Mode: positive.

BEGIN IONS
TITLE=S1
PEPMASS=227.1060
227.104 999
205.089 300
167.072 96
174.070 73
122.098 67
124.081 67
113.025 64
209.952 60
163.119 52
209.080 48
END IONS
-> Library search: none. Formula: undetermined. By mass alone: 122.098 C8H12N+, 113.025 C5H5O3+. Eluted at 2.6 min.

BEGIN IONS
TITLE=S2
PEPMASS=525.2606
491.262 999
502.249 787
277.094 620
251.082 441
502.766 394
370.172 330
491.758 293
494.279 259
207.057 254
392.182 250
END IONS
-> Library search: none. Formula: undetermined. Eluted at 3.4 min.

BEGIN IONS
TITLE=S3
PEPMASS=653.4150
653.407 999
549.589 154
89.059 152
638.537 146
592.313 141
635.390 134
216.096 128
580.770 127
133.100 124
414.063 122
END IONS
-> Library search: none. Formula: undetermined. By mass alone: 89.059 C4H9O2+. Eluted at 4.3 min.

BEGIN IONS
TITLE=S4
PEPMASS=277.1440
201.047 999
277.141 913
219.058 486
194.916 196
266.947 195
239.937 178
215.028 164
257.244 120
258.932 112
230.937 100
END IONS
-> Best ion formula, uncertain: C14H22NaO4+. Another ion of the same compound would help confirm this. Some main peaks are unassigned, so the spectrum may be mixed. Eluted at 4.5 min.

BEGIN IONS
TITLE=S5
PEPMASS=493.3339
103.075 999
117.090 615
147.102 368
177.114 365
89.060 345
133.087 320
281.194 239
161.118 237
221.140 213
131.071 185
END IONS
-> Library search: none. Formula: undetermined. By mass alone: 89.060 C4H9O2+. Eluted at 4.9 min.

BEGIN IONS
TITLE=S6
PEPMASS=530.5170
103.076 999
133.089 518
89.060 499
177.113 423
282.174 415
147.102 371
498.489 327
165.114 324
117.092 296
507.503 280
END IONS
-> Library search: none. Formula: undetermined. Losses from the precursor: CH4O to 498.489. By mass alone: 89.060 C4H9O2+. Eluted at 5.4 min.

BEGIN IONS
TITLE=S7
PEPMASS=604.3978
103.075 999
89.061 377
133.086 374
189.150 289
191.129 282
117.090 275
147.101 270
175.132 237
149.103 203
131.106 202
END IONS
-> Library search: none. Formula: undetermined. By mass alone: 89.061 C4H9O2+. Eluted at 5.5 min.

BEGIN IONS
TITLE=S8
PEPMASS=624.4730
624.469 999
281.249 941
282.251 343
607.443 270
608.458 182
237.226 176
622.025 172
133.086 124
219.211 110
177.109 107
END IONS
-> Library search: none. Formula: undetermined. Losses from the precursor: NH3 to 607.443. Eluted at 7.2 min.

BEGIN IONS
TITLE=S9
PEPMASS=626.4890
283.262 999 C18H35O2+
626.485 556 precursor
284.266 138
609.454 102 C32H65O10+ (NH3 lost)
415.342 52
610.451 34
135.117 33
500.171 32
460.100 31
282.256 31
END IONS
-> [M+NH4]+ of C32H64O10; probably CCCCCCCCCCCCCCCC(=O)OCCOCCOCCOCCOCCOCCOCCOCCO or a near isomer. Confidence 0.70. Eluted at 7.6 min.
Structure candidates for C32H64O10 [M+NH4]+, most likely first: CCCCCCCCCCCCCCCC(=O)OCCOCCOCCOCCOCCOCCOCCOCCO: 0.70; not listed: 0.30

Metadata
Organism: Homo sapiens
MS platform: maXis
Material: facial skin swab
Method: C18 reverse phase, ESI positive, maXis
Extract: ethanol-water 1:1
Clinical group: healthy
Dataset: Shiseido skin samples
